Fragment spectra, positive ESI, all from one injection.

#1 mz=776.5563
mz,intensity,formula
390.2931,100,
392.2900,62,
758.5974,37,
387.3179,33,
385.2913,23,C29H37+
184.0183,18,
635.5944,12,
416.2935,10,
364.2603,9,C18H39NO4P+
716.6018,6,
391.2534,6,
388.2457,5,C16H39NO7P+
413.3103,4,
717.5741,4,
732.5859,4,
651.5465,3,
389.3588,2,
733.5748,2,
652.6631,2,
Call: Best ion formula, uncertain: C45H79NO7P+. This scan alone may not settle the call. Confidence 0.75. tR 56.3 min.

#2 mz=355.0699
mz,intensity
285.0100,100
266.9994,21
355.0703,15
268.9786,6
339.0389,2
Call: Likely siloxane background ion. Confidence 0.95. tR 57.5 min.

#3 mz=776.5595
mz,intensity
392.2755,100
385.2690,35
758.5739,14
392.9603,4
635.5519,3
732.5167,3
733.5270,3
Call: Composition C45H79NO7P+; not identified further. This scan alone may not settle the call. tR 57.3 min.

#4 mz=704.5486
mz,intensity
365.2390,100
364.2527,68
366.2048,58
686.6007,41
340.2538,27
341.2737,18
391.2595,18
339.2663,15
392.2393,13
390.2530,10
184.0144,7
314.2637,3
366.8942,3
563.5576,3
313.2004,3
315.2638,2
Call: Probably PE O-34:2, C39H76NO7P, as [M+H]+. What was isolated is the M+2 isotope of that ion. Confidence 0.85. tR 57.0 min.

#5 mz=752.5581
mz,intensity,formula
611.5336,100,
390.2605,86,
364.2532,42,
734.5734,24,
363.2881,23,C23H39O3+
389.3311,19,C25H43NO2+•
365.2482,12,C25H33O2+
388.2736,8,
391.2467,8,
392.2511,6,
366.2390,5,C17H37NO5P+
414.3064,3,
387.2835,2,
Call: Ion C43H79NO7P+, likely [M+H]+ of C43H78NO7P; structure open. Class: Glycerophospholipids. Confidence 0.77. tR 56.3 min.

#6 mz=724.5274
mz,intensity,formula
364.2149,100,C21H33O3P+•
361.2747,31,C23H37O3+
706.5289,18,
600.5173,6,
364.8947,5,
Call: Best ion formula, uncertain: C41H75NO7P+. This scan alone may not settle the call. Confidence 0.69. tR 56.1 min.

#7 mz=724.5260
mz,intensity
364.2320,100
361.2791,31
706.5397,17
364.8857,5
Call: Best ion formula, uncertain: C41H75NO7P+. Class: Glycerophospholipids. Confidence 0.78. tR 55.1 min.

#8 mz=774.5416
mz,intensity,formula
390.2888,100,
385.3040,32,
756.6221,16,
184.0362,6,C4H11NO5P+
391.0005,5,
715.5114,4,
633.6002,3,
730.5656,3,
731.6288,2,
714.5851,2,
Call: Composition C45H77NO7P+; not identified further. Class: Glycerophospholipids. This scan alone may not settle the call. Confidence 0.92. tR 54.6 min.

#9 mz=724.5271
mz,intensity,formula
681.5111,100,C39H72NO6P+•
364.2377,62,
361.2709,20,
706.5582,12,
623.4133,11,
386.2184,9,
583.5739,5,
601.5707,4,
679.4486,4,
682.2625,4,
561.5330,3,
163.9345,3,
459.2622,3,
441.2451,2,
Call: Ion C41H75NO7P+, likely [M+H]+ of C41H74NO7P; structure open. Class: Glycerophospholipids. This scan alone may not settle the call. Confidence 0.74. tR 57.1 min.

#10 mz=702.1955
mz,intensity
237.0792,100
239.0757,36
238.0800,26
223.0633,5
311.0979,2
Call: Unassigned. tR 56.0 min.

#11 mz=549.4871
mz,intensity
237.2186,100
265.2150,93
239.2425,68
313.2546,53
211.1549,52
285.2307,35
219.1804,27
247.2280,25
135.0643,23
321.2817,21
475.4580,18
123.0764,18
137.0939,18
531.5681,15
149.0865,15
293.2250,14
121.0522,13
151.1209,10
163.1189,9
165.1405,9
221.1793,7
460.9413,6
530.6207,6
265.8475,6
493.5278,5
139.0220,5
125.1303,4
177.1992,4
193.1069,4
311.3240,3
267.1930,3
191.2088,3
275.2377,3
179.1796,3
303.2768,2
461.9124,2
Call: Composition C35H65O4+; not identified further. This scan alone may not settle the call. tR 57.3 min.

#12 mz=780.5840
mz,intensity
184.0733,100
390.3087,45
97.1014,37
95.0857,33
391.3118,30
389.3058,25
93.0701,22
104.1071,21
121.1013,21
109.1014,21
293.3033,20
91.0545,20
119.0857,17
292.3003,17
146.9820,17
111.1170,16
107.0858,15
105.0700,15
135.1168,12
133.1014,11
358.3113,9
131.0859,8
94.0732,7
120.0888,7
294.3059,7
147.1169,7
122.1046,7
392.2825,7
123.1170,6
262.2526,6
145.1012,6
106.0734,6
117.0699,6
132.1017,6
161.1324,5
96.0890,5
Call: Best ion formula, uncertain: C45H81NO7P+. What was isolated is the M+2 isotope of that ion. Confidence 0.63. tR 57.2 min.

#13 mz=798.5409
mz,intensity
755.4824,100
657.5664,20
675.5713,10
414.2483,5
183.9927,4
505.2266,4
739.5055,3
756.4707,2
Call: Composition C45H78NNaO7P+; not identified further. This scan alone may not settle the call. tR 56.8 min.

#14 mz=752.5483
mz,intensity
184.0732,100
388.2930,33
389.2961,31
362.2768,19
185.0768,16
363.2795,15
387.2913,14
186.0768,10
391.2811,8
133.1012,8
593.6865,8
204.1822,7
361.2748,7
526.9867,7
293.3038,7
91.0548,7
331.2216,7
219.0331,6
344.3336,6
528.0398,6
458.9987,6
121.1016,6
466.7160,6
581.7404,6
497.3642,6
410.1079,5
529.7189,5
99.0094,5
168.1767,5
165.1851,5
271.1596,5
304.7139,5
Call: By mass alone: 133.1012 C10H13+, 121.1016 C9H13+, 91.0548 C7H7+. tR 54.6 min.

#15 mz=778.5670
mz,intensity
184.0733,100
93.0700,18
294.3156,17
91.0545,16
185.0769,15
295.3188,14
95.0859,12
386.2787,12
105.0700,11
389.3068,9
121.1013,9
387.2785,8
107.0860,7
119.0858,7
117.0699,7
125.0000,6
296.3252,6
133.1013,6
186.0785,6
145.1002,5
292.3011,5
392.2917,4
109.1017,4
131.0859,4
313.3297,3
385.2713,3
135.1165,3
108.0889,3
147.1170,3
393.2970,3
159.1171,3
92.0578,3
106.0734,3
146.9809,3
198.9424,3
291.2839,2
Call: By mass alone: 133.1013 C10H13+, 121.1013 C9H13+, 119.0858 C9H11+, 117.0699 C9H9+, 107.0860 C8H11+, 105.0700 C8H9+, 95.0859 C7H11+, 93.0700 C7H9+, 91.0545 C7H7+. tR 56.7 min.

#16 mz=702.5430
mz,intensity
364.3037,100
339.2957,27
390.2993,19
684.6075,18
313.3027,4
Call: Composition C39H77NO7P+; not identified further. This scan alone may not settle the call. tR 57.0 min.

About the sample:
Organism: Mus musculus
Mass spectrometer: LTQ Orbitrap Velos Pro
Sample: material: lung; time: 1 days; method: lipidomics LC-MS/MS positive mode, LTQ Orbitrap Velos Pro
Title: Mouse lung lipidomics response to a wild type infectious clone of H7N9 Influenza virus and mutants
